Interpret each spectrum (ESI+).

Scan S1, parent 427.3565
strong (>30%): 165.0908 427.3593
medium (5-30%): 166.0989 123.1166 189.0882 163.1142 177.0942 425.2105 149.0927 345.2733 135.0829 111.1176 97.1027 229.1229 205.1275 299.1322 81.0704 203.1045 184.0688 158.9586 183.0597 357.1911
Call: Ion C29H47O2+, likely [M+H]+ of C29H46O2; structure open. Estimated probability 0.85. Elutes at 751 s.
Possible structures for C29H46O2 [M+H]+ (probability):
  CC(C)=CCCC(C)=CCCC(C)CCCC1(C)CCc2c(C)c(O)c(C)c(C)c2O1 0.32
  C=CC(C(C)CCC=C(C)CCCC(C)C)C1(C)CCc2c(C)c(O)c(C)c(C)c2O1 0.04
  Cc1c(C)c2c(c(C)c1O)CCC(C)(CCCC(C)CC=CC(C)C=CCC(C)C)O2 0.04
  none of these 0.60
Peaks:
  81.0704 C6H9+
  123.1166 C9H15+
  165.0908 C10H13O2+
  166.0989 C10H14O2+•
  427.3593 precursor

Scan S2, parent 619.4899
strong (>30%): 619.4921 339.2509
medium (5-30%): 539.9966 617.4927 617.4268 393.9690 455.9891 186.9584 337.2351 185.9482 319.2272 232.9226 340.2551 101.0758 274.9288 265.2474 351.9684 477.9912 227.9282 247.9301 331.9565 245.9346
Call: Tentative composition C36H68NaO6+. Elutes at 773 s.

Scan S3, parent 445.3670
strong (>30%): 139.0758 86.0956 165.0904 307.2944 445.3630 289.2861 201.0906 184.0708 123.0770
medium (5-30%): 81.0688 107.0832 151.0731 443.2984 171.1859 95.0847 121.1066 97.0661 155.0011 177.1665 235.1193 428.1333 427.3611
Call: Fragments with one fitting formula: 95.0847 C7H11+, 86.0956 C5H12N+. Elutes at 765 s.

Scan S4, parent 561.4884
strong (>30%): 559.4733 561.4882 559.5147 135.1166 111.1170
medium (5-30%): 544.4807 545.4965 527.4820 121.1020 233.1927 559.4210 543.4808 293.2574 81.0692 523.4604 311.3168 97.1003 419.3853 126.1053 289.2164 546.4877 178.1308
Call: Tentative composition C36H65O4+. Elutes at 745 s.

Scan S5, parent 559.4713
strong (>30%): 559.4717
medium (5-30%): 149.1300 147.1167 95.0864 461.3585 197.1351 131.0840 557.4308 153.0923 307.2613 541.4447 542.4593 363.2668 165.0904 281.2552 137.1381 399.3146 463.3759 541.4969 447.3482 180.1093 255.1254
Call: The ion is C36H63O4+. This scan alone may not settle the call. Elutes at 763 s.

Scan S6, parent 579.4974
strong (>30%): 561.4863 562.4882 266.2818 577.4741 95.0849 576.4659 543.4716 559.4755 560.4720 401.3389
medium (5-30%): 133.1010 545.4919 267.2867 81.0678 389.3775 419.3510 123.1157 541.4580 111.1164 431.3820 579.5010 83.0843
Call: The ion is C36H67O5+. Much of the strong signal is not assigned to this ion. Elutes at 752 s.

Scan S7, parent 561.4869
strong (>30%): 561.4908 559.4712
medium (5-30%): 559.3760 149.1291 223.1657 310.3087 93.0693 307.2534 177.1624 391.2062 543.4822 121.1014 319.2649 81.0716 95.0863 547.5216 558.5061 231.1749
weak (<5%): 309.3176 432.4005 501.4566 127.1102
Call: Fragments with one fitting formula: 121.1014 C9H13+, 93.0693 C7H9+. Elutes at 773 s.

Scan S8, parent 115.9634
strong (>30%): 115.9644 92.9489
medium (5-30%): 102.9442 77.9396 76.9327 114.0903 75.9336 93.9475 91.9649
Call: Reads as inorganic or metal-containing ion. Estimated probability 0.80. Elutes at 763 s.

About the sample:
Organism: Homo sapiens
Instrument: maXis 4G
Preparation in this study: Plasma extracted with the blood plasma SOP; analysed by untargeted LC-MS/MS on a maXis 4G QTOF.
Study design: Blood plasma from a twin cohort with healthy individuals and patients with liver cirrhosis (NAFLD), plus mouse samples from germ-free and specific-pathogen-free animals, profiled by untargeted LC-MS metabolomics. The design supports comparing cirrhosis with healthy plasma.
Material: blood plasma
Clinical group: healthy
Title: Nobel twin study blood plasma
Tags: blood, serum, twins, NAFLD, Cirrhosis
